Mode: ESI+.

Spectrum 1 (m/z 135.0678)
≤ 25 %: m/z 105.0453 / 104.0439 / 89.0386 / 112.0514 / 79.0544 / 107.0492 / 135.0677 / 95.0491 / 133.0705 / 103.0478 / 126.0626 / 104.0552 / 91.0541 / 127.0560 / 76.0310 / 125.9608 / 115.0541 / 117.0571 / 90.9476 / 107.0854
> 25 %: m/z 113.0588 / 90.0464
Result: Precursor loses CH3NO to 90.0464. By mass alone: 107.0492 C7H7O+, 105.0453 C6H5N2+, 95.0491 C6H7O+, 89.0386 C7H5+, 79.0544 C6H7+. Eluted at 439 s.

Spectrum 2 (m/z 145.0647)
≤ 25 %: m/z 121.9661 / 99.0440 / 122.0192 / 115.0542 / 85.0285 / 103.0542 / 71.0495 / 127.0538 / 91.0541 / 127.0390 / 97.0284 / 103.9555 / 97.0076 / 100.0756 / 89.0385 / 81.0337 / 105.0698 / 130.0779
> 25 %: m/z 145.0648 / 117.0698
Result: Ion formula C10H9O+; adduct and structure open. Eluted at 484 s.

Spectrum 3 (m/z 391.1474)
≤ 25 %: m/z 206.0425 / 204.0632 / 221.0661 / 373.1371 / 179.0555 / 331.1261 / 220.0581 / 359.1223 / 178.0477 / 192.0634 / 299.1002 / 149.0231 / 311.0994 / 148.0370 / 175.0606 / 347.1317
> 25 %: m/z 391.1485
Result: Tentative composition C17H24N2NaO7+. This ion alone may not settle the call. Eluted at 474 s.
Assigned peaks: 391.1485 C17H24N2NaO7+ (precursor); 373.1371 C17H22N2NaO6+ (loss of H2O); 359.1223 C16H20N2NaO6+ (loss of CH4O); 331.1261 C15H20N2NaO5+ (loss of C2H4O2); 299.1002 C14H16N2NaO4+ (loss of C3H8O3); 221.0661 C8H13O7+; 220.0581 C9H11NNaO4+; 206.0425 C8H9NNaO4+; 204.0632 C9H11NNaO3+; 192.0634 C8H11NNaO3+; 179.0555 C6H11O6+; 178.0477 C7H9NNaO3+; 149.0231 C8H5O3+

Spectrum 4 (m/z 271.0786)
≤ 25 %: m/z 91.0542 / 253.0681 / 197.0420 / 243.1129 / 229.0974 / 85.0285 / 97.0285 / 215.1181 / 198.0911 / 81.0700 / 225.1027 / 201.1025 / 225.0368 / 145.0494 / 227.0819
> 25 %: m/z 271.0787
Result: Tentative composition C10H16NaO7+. Eluted at 484 s.
Assigned peaks: 271.0787 C10H16NaO7+ (precursor); 253.0681 C10H14NaO6+ (loss of H2O); 225.0368 C8H10NaO6+ (loss of C2H6O); 197.0420 C7H10NaO5+ (loss of C3H6O2); 145.0494 C6H9O4+; 97.0285 C5H5O2+; 91.0542 C7H7+; 85.0285 C4H5O2+; 81.0700 C6H9+

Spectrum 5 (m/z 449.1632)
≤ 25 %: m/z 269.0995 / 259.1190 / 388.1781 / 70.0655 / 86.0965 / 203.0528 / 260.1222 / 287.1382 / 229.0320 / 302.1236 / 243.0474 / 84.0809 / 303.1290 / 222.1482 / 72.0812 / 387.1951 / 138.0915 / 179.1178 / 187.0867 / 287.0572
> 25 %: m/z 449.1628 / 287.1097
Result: Precursor loses C6H10O5 to 287.1097, C6H12O6 to 269.0995. By mass alone: 86.0965 C5H12N+, 84.0809 C5H10N+, 70.0655 C4H8N+. Eluted at 460 s.

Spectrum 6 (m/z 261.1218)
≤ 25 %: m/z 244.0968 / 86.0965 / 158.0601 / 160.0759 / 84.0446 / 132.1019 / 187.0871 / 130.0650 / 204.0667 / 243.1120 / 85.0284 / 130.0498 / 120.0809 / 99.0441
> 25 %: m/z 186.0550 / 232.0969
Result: By mass alone: 132.1019 C6H14NO2+, 86.0965 C5H12N+, 84.0446 C4H6NO+. Eluted at 461 s.

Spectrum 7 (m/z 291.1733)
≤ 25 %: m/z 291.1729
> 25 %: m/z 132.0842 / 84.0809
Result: C13H27N2O3S+; most likely C13H26N2O3S as [M+H]+. No structure assigned. Likely class: Carboxylic acids and derivatives. A better scan would help confirm this. Eluted at 469 s.
Assigned peaks: 291.1729 C13H27N2O3S+ (precursor); 132.0842 C6H14NS+; 84.0809 C5H10N+

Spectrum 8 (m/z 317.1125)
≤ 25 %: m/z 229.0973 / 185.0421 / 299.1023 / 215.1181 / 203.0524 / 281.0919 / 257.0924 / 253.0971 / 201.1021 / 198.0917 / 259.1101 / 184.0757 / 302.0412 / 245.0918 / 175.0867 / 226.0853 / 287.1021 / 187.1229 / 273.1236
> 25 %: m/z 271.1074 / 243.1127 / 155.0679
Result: Precursor loses H2O to 299.1023, 2 H2O to 281.0919, CH2O2 to 271.1074, C2H2O3 to 243.1127. Tentative formulas, best first: C16H17N2O5+ (75% of fragment height). If right, neutral C16H16N2O5, [M+H]+. Assuming C16H17N2O5+: fragments: 299.1023 C16H15N2O4+, 281.0919 C16H13N2O3+, 271.1074 C15H15N2O3+, 257.0924 C14H13N2O3+, 253.0971 C15H13N2O2+, 245.0918 C13H13N2O3+, 243.1127 C14H15N2O2+, 229.0973 C13H13N2O2+, 215.1181 C13H15N2O+, 201.1021 C12H13N2O+, 198.0917 C13H12NO+, 184.0757 C12H10NO+, 175.0867 C10H11N2O+. Eluted at 485 s.

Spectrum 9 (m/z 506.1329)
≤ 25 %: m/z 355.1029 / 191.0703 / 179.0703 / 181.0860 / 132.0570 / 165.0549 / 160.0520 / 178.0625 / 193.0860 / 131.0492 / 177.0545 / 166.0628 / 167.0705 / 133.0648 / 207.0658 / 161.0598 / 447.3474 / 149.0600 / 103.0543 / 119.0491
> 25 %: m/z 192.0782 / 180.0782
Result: Tentative formulas, best first: C20H28NO12S+ (98% of fragment height). Eluted at 443 s.

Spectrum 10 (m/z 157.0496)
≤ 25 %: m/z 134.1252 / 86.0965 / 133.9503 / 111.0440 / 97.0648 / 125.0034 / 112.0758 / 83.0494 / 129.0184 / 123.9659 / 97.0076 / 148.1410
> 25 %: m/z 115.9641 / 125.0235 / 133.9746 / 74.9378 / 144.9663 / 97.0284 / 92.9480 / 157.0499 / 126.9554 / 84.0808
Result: Precursor loses CH4O to 125.0235, CH2O2 to 111.0440, C2H4O2 to 97.0284, C2H2O3 to 83.0494. By mass alone: 129.0184 C5H5O4+, 125.0235 C6H5O3+, 111.0440 C6H7O2+, 97.0648 C6H9O+, 97.0284 C5H5O2+, 83.0494 C5H7O+. Eluted at 440 s.

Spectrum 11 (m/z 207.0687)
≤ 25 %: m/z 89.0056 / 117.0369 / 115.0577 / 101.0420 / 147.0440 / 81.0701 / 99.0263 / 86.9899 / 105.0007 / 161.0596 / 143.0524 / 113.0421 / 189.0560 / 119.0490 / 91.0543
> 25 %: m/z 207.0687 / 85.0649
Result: Tentative composition C8H15O4S+. Eluted at 444 s.
Assigned peaks: 207.0687 C8H15O4S+ (precursor); 117.0369 C5H9OS+ (loss of C3H6O3); 115.0577 C6H11S+ (loss of C2H4O4); 101.0420 C5H9S+; 99.0263 C5H7S+; 89.0056 C3H5OS+; 85.0649 C5H9O+; 81.0701 C6H9+

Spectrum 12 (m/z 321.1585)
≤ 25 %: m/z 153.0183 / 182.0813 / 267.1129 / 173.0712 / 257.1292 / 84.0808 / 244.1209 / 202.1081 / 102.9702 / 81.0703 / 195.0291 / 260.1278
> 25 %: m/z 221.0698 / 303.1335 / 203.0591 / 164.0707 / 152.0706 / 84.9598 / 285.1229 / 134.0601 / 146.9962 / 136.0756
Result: By mass alone: 152.0706 C8H10NO2+, 136.0756 C8H10NO+, 84.0808 C5H10N+, 81.0703 C6H9+. Possible markers: 136.0756 (tyrosine immonium). Eluted at 472 s.

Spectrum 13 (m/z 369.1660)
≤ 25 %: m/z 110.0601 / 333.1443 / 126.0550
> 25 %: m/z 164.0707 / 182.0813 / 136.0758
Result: Tentative formulas, best first: C17H25N2O7+ (100% of fragment height). If right, neutral C17H24N2O7, [M+H]+. Assuming C17H25N2O7+: peaks explained: 182.0813 C9H12NO3+, 164.0707 C9H10NO2+, 136.0758 C8H10NO+, 110.0601 C6H8NO+. Eluted at 474 s.

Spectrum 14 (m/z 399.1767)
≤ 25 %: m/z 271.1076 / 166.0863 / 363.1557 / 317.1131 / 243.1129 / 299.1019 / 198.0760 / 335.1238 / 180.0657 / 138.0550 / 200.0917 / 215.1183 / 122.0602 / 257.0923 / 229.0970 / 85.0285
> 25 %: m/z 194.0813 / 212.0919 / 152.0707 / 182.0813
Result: Tentative composition C18H27N2O8+. Eluted at 477 s.
Assigned peaks: 363.1557 C18H23N2O6+ (loss of 2 H2O); 335.1238 C16H19N2O6+ (loss of C2H8O2); 317.1131 C16H17N2O5+ (loss of C2H10O3); 299.1019 C16H15N2O4+; 271.1076 C15H15N2O3+; 212.0919 C10H14NO4+; 198.0760 C9H12NO4+; 194.0813 C10H12NO3+; 182.0813 C9H12NO3+; 180.0657 C9H10NO3+; 166.0863 C9H12NO2+; 152.0707 C8H10NO2+

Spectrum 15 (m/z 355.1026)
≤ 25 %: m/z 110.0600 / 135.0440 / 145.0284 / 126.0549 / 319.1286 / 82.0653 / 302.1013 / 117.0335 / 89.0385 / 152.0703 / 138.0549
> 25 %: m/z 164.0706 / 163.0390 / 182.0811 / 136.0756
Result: Ion formula C16H19O9+; adduct and structure open. A better scan would help confirm this. Much of the strong signal is not assigned to this ion. Eluted at 457 s.

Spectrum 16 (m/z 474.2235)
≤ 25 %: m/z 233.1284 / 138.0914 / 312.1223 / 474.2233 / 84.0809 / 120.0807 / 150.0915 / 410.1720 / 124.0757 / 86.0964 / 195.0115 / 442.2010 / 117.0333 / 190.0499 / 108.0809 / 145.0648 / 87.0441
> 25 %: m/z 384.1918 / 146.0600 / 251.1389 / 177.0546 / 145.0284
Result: By mass alone: 150.0915 C9H12NO+, 138.0914 C8H12NO+, 120.0807 C8H10N+, 84.0809 C5H10N+. Tentative formulas, best first: C24H32N3O7+ (97% of fragment height). Eluted at 485 s.

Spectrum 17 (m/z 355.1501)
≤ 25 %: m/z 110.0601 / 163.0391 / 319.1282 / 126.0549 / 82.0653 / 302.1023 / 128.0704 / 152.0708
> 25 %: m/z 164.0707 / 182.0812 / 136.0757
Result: Tentative composition C16H23N2O7+. This ion alone may not settle the call. Eluted at 452 s.
Assigned peaks: 319.1282 C16H19N2O5+ (loss of 2 H2O); 182.0812 C9H12NO3+; 164.0707 C9H10NO2+; 163.0391 C9H7O3+; 136.0757 C8H10NO+; 126.0549 C6H8NO2+; 110.0601 C6H8NO+

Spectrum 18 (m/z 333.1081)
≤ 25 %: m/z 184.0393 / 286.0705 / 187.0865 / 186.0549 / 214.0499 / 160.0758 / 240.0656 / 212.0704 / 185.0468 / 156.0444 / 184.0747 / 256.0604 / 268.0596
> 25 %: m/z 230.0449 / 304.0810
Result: C16H17N2O6+; most likely C16H16N2O6 as [M+H]+. No structure assigned. Eluted at 469 s.
Assigned peaks: 304.0810 C15H14NO6+ (loss of CH3N); 286.0705 C15H12NO5+ (loss of CH5NO); 240.0656 C14H10NO3+ (loss of C2H7NO3); 230.0449 C12H8NO4+; 214.0499 C12H8NO3+; 187.0865 C11H11N2O+; 186.0549 C11H8NO2+; 184.0393 C11H6NO2+; 160.0758 C10H10NO+
Chance of each structure for C16H16N2O6 [M+H]+: 7% Desidustat, O=C(O)CNC(=O)c1c(O)c2ccccc2n(OCC2CC2)c1=O; 4% O=C(O)CCC1(C(=O)O)NC(C(=O)O)Cc2c1[nH]c1ccccc21; 89% other

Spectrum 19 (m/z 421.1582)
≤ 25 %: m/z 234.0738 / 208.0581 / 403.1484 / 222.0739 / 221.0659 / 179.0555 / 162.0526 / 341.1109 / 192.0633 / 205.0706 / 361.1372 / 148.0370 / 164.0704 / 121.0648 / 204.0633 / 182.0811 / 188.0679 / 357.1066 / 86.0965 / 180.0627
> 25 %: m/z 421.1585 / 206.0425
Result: Tentative composition C18H26N2NaO8+. Eluted at 477 s.
Assigned peaks: 421.1585 C18H26N2NaO8+ (precursor); 403.1484 C18H24N2NaO7+ (loss of H2O); 361.1372 C16H22N2NaO6+ (loss of C2H4O2); 234.0738 C10H13NNaO4+; 222.0739 C9H13NNaO4+; 221.0659 C8H13O7+; 208.0581 C8H11NNaO4+; 206.0425 C8H9NNaO4+; 205.0706 C8H13O6+; 204.0633 C9H11NNaO3+; 192.0633 C8H11NNaO3+; 188.0679 C9H11NNaO2+; 182.0811 C9H12NO3+; 180.0627 C7H11NNaO3+; 179.0555 C6H11O6+; 164.0704 C9H10NO2+; 162.0526 C7H9NNaO2+; 148.0370 C6H7NNaO2+; 121.0648 C8H9O+; 86.0965 C5H12N+

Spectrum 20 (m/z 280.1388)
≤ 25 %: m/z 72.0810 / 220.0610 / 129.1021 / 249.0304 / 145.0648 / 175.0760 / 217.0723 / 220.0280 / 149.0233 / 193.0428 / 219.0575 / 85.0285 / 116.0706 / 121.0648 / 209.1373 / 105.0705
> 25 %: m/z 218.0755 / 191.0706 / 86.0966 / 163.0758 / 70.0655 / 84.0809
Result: By mass alone: 129.1021 C6H13N2O+, 116.0706 C5H10NO2+, 105.0705 C8H9+, 86.0966 C5H12N+, 85.0285 C4H5O2+, 84.0809 C5H10N+, 72.0810 C4H10N+, 70.0655 C4H8N+. Possible markers: 86.0966 (leucine or isoleucine immonium), 84.0809 (lysine or pipecolate immonium), 70.0655 (proline immonium). Eluted at 447 s.

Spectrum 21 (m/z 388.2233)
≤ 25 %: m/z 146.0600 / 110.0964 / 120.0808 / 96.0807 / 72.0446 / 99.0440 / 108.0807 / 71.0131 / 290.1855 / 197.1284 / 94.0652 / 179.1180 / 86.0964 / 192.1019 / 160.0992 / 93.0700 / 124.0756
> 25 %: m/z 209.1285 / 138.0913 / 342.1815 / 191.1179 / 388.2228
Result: Tentative composition C21H30N3O4+. Eluted at 476 s.
Assigned peaks: 388.2228 C21H30N3O4+ (precursor); 342.1815 C19H24N3O3+ (loss of C2H6O); 290.1855 C16H24N3O2+ (loss of C5H6O2); 209.1285 C11H17N2O2+; 197.1284 C10H17N2O2+; 191.1179 C11H15N2O+; 146.0600 C9H8NO+; 138.0913 C8H12NO+; 120.0808 C8H10N+; 110.0964 C7H12N+; 108.0807 C7H10N+; 99.0440 C5H7O2+; 96.0807 C6H10N+; 94.0652 C6H8N+; 72.0446 C3H6NO+; 71.0131 C3H3O2+

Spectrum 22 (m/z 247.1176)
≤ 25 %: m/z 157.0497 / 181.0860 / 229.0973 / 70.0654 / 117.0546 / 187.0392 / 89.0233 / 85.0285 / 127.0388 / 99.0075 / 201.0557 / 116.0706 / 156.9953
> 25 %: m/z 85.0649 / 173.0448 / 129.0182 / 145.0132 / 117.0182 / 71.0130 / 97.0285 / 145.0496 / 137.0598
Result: Precursor loses C6H10O5 to 85.0649. By mass alone: 157.0497 C7H9O4+, 145.0496 C6H9O4+, 145.0132 C5H5O5+, 127.0388 C6H7O3+, 117.0546 C5H9O3+, 116.0706 C5H10NO2+, 99.0075 C4H3O3+, 97.0285 C5H5O2+, 89.0233 C3H5O3+, 85.0649 C5H9O+, 85.0285 C4H5O2+, 71.0130 C3H3O2+, 70.0654 C4H8N+. Eluted at 461 s.

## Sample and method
Organism: Solanum lycopersicum
Acquired on: Q Exactive
Method: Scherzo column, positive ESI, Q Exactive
Material: Seedling
Extract: methanol-water (1:1)
Time: 2 days post planting
Dataset: Tomato Endophyte Positive Mode
